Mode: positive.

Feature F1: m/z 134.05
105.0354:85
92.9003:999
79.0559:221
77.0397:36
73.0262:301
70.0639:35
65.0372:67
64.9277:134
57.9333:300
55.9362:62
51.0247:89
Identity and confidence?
Likely inorganic or metal-containing ion. This scan alone may not settle the call. Estimated probability 0.78. RT = 5.6 min

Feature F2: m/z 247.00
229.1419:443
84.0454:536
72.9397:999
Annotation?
Likely inorganic or metal-containing ion. This scan alone may not settle the call. Estimated probability 0.78. RT = 5.6 min

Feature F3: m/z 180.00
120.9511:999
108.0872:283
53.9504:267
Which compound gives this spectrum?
Likely inorganic or metal-containing ion. This scan alone may not settle the call. Estimated probability 0.78. RT = 5.6 min

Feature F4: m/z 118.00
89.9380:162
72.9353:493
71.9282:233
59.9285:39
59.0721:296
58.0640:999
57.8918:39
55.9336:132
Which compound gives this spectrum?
Likely inorganic or metal-containing ion. Estimated probability 0.80. RT = 5.6 min

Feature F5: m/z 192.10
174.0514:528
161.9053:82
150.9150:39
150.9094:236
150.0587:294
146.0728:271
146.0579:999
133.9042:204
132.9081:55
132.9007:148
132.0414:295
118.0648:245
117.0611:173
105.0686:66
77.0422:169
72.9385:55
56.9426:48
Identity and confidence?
Likely inorganic or metal-containing ion. This scan alone may not settle the call. Estimated probability 0.78. The spectrum may be mixed. RT = 5.6 min

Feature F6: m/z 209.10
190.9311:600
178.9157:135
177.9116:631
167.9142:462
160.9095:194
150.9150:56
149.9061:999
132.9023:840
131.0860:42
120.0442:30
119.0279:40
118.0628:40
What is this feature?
Likely inorganic or metal-containing ion. Estimated probability 0.80. RT = 5.6 min

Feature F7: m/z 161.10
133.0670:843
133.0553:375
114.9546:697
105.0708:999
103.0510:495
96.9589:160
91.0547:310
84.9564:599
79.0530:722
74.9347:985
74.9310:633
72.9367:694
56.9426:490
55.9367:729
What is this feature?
Likely inorganic or metal-containing ion. This scan alone may not settle the call. Estimated probability 0.78. RT = 5.6 min

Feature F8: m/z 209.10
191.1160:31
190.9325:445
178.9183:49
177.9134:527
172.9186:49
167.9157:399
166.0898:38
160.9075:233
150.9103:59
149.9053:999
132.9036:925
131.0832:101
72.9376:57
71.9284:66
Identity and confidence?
Likely inorganic or metal-containing ion. Estimated probability 0.80. RT = 5.6 min

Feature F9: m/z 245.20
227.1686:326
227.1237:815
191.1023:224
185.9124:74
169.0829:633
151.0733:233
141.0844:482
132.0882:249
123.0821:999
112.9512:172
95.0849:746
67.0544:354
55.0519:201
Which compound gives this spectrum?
Likely inorganic or metal-containing ion. This scan alone may not settle the call. Estimated probability 0.78. RT = 5.6 min

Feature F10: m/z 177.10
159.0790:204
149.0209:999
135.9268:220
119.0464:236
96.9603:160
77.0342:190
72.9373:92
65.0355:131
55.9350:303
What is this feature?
Likely inorganic or metal-containing ion. This scan alone may not settle the call. Estimated probability 0.78. RT = 5.6 min

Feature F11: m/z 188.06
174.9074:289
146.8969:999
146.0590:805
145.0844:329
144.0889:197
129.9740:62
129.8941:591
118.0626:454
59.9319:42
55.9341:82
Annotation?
Likely inorganic or metal-containing ion. This scan alone may not settle the call. Estimated probability 0.78. The spectrum may be mixed. RT = 5.6 min

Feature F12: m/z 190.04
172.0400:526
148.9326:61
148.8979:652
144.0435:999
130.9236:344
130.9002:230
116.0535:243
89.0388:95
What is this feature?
Likely inorganic or metal-containing ion. This scan alone may not settle the call. Estimated probability 0.78. RT = 5.6 min

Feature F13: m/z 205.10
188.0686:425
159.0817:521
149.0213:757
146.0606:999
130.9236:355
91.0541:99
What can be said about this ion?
Likely inorganic or metal-containing ion. This scan alone may not settle the call. Estimated probability 0.78. RT = 5.6 min

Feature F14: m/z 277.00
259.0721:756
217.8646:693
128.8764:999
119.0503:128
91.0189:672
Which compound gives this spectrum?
Likely inorganic or metal-containing ion. This scan alone may not settle the call. Estimated probability 0.78. RT = 5.6 min

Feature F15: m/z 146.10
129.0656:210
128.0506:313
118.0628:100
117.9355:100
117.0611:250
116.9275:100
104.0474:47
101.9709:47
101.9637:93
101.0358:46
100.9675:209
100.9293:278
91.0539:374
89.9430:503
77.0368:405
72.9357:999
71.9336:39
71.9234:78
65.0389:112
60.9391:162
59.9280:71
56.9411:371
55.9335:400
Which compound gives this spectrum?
Likely inorganic or metal-containing ion. This scan alone may not settle the call. Estimated probability 0.78. RT = 5.6 min

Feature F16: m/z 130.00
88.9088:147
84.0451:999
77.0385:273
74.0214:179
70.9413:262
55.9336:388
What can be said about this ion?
Likely inorganic or metal-containing ion. This scan alone may not settle the call. Estimated probability 0.78. RT = 5.6 min

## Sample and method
Source: Mus musculus
Instrument: ABI Sciex 5600 TripleTOF
Material: serum
Treatment: none (chow diet)
Genotype: wild type
This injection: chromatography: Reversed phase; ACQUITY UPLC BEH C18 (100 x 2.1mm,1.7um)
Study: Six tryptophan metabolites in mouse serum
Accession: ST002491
